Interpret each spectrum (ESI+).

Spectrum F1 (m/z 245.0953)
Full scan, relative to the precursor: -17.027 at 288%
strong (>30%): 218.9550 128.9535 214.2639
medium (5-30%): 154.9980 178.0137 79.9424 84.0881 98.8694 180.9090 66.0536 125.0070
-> Ion formula C10H17N2O3S+; adduct and structure open. Another ion of the same compound would help confirm this. Much of the strong signal is not assigned to this ion. Observed at 1259 s. CE 35.

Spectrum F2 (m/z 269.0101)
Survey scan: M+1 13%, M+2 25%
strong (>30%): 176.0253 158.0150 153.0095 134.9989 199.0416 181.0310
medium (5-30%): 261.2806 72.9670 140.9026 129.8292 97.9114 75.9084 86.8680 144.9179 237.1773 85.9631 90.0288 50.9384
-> Likely metal adduct ion. (p = 0.51). Observed at 1258 s. CE 35.

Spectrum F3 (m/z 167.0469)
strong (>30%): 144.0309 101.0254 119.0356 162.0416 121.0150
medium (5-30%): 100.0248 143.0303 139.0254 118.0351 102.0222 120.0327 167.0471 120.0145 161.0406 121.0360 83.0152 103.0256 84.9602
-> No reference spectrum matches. No confident formula. The spectrum may be mixed. Observed at 1259 s. CE 35.

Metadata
Mass spectrometer: Q Exactive
Preparation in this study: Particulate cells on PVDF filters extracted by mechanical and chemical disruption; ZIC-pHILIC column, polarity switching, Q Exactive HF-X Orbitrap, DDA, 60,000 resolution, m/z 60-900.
Material: marine particulate matter on filter
Method: HILIC positive mode DDA
Treatment: 13C7,15N-labelled homarine
Setting: Puget Sound seawater, 8 m depth, summer
Latitude and longitude as deposited: 48.15 N, 123.01 W
Time: 12 hours
Dose: 90 nM
Title: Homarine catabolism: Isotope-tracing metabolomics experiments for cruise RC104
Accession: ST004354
